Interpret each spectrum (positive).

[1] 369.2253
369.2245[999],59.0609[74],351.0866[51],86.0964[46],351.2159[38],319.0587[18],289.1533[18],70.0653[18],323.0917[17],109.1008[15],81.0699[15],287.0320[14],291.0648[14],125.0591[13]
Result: Mass differences fit H2O to 351.2159. Small ions: 109.1008 C8H13+, 86.0964 C5H12N+, 81.0699 C6H9+, 70.0653 C4H8N+, 59.0609 C2H7N2+. Retention 3.1 min.

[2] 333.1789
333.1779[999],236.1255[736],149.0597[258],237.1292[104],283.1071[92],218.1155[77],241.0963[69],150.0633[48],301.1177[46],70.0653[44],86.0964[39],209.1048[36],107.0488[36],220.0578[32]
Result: C16H26N2NaO4+; most likely C16H26N2O4 as [M+Na]+. No structure assigned. Retention 3.0 min.
Annotated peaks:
- 333.1779: precursor
- 236.1255: C11H19NNaO3+ (C5H7NO lost)
- 220.0578: C9H11NNaO4+
- 218.1155: C11H17NNaO2+
- 149.0597: C9H9O2+
- 107.0488: C7H7O+
- 86.0964: C5H12N+
- 70.0653: C4H8N+

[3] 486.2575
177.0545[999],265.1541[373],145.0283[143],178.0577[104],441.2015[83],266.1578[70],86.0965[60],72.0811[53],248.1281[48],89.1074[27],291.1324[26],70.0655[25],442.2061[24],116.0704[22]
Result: Small ions: 86.0965 C5H12N+, 72.0811 C4H10N+. Retention 3.1 min.

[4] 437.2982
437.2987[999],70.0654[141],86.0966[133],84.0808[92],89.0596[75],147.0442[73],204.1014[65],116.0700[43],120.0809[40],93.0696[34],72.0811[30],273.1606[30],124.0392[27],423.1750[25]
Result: C22H42N2NaO5+; most likely C22H42N2O5 as [M+Na]+. No structure assigned. Another ion of the same compound would help confirm this. Retention 3.2 min.
Annotated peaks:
- 437.2987: precursor
- 204.1014: C12H14NO2+
- 147.0442: C9H7O2+
- 124.0392: C6H6NO2+
- 120.0809: C8H10N+
- 116.0700: C5H10NO2+
- 93.0696: C7H9+
- 86.0966: C5H12N+
- 84.0808: C5H10N+
- 72.0811: C4H10N+
- 70.0654: C4H8N+

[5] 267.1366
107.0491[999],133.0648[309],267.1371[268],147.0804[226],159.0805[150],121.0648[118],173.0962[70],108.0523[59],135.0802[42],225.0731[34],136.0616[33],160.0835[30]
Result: C18H19O2+; most likely C18H18O2 as [M+H]+. No structure assigned. Retention 3.1 min.
Structure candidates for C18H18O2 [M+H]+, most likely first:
- 4b,5,6,10b,11,12-hexahydrochrysene-2,8-diol, Oc1ccc2c(c1)CCC1c3ccc(O)cc3CCC21: 0.08
- Oc1ccc2c(c1)CCC1(C2)Cc2ccc(O)cc2C1: 0.05
- Oc1ccc2c(c1)CC1(CC2)Cc2ccc(O)cc2C1: 0.04
- other: 0.83
Annotated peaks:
- 267.1371: precursor
- 173.0962: C12H13O+ (C6H6O lost)
- 159.0805: C11H11O+
- 147.0804: C10H11O+
- 135.0802: C9H11O+
- 133.0648: C9H9O+
- 121.0648: C8H9O+
- 107.0491: C7H7O+

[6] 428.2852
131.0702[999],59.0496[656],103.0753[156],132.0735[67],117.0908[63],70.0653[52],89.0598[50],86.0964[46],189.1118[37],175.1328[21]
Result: C19H42NO9+; most likely C19H38O9 as [M+NH4]+. No structure assigned. Retention 3.1 min.
Annotated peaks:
- 131.0702: C6H11O3+
- 117.0908: C6H13O2+
- 103.0753: C5H11O2+
- 89.0598: C4H9O2+
- 59.0496: C3H7O+

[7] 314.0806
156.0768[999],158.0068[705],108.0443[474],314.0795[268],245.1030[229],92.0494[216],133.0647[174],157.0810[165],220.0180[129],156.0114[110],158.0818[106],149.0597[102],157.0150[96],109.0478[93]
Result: Small ions: 158.0818 C7H12NO3+, 92.0494 C6H6N+. Retention 3.1 min.

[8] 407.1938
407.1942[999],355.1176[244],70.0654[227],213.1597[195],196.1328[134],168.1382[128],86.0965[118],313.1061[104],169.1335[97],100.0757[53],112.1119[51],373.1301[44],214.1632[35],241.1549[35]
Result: C22H28N2NaO4+; most likely C22H28N2O4 as [M+Na]+. No structure assigned. Another ion of the same compound would help confirm this. Retention 3.0 min.
Annotated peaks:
- 407.1942: precursor
- 213.1597: C11H21N2O2+
- 196.1328: C11H18NO2+
- 169.1335: C9H17N2O+
- 168.1382: C10H18NO+
- 112.1119: C7H14N+
- 100.0757: C5H10NO+
- 86.0965: C5H12N+
- 70.0654: C4H8N+

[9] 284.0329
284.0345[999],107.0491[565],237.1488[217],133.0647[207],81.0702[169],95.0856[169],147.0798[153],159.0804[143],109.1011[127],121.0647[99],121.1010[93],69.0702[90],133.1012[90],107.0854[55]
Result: Small ions: 81.0702 C6H9+, 69.0702 C5H9+. Retention 3.2 min.

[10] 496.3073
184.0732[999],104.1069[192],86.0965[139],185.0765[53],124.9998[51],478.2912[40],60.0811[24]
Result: Small ions: 104.1069 C5H14NO+, 86.0965 C5H12N+. Retention 3.2 min.

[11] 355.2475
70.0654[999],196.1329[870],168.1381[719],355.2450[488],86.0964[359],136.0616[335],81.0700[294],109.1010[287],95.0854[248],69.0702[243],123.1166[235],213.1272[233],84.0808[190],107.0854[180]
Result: Small ions: 123.1166 C9H15+, 109.1010 C8H13+, 107.0854 C8H11+, 95.0854 C7H11+, 86.0964 C5H12N+, 84.0808 C5H10N+, 81.0700 C6H9+, 70.0654 C4H8N+, 69.0702 C5H9+. Retention 3.0 min.

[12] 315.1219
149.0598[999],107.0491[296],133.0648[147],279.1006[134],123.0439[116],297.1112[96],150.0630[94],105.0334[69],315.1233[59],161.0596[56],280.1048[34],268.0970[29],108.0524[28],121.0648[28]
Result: C18H19O5+; most likely C18H18O5 as [M+H]+. No structure assigned. Retention 3.0 min.
Structure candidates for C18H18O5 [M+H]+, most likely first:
- 4-Hydroxyenterolactone, O=C1OCC(Cc2cccc(O)c2)C1Cc1ccc(O)c(O)c1: 0.23
- 4'-Hydroxyenterolactone, O=C1OCC(Cc2ccc(O)c(O)c2)C1Cc1cccc(O)c1: 0.20
- 5-Hydroxyenterolactone, O=C1OCC(Cc2cccc(O)c2)C1Cc1cc(O)cc(O)c1: 0.06
- 2'-Hydroxyenterolactone, O=C1OCC(Cc2cccc(O)c2O)C1Cc1cccc(O)c1: 0.05
- other: 0.46
Annotated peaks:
- 315.1233: precursor
- 297.1112: C18H17O4+ (H2O lost)
- 279.1006: C18H15O3+ (2 H2O lost)
- 161.0596: C10H9O2+
- 149.0598: C9H9O2+
- 133.0648: C9H9O+
- 123.0439: C7H7O2+
- 107.0491: C7H7O+
- 105.0334: C7H5O+

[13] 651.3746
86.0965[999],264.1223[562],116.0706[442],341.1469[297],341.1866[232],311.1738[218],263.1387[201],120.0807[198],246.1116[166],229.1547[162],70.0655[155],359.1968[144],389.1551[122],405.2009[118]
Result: Small ions: 120.0807 C8H10N+, 116.0706 C5H10NO2+, 86.0965 C5H12N+, 70.0655 C4H8N+. Retention 3.0 min.

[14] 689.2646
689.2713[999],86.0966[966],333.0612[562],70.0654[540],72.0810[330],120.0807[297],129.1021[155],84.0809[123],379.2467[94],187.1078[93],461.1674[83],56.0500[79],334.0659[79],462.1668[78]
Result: Tentative composition C35H42N2NaO11+. Another ion of the same compound would help confirm this. Retention 3.1 min.
Annotated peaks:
- 689.2713: precursor
- 462.1668: C28H25NNaO4+
- 461.1674: C24H26N2NaO6+
- 333.0612: C16H13O8+
- 187.1078: C8H15N2O3+
- 129.1021: C6H13N2O+
- 120.0807: C8H10N+
- 86.0966: C5H12N+
- 84.0809: C5H10N+
- 72.0810: C4H10N+
- 70.0654: C4H8N+
- 56.0500: C3H6N+

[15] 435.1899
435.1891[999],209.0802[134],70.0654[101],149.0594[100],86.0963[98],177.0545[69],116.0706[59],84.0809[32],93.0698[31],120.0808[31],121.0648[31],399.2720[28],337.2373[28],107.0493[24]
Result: C23H28N2NaO5+; most likely C23H28N2O5 as [M+Na]+. No structure assigned. Another ion of the same compound would help confirm this. Retention 3.0 min.
Annotated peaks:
- 435.1891: precursor
- 209.0802: C11H13O4+
- 177.0545: C10H9O3+
- 149.0594: C9H9O2+
- 121.0648: C8H9O+
- 120.0808: C8H10N+
- 116.0706: C5H10NO2+
- 107.0493: C7H7O+
- 93.0698: C7H9+
- 86.0963: C5H12N+
- 84.0809: C5H10N+
- 70.0654: C4H8N+

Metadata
Organism or sample type: Mus musculus
MS platform: Q Exactive
Method: C18 UHPLC, Q Exactive, positive mode
Material: feces
Strain: C57BL/6N
Project: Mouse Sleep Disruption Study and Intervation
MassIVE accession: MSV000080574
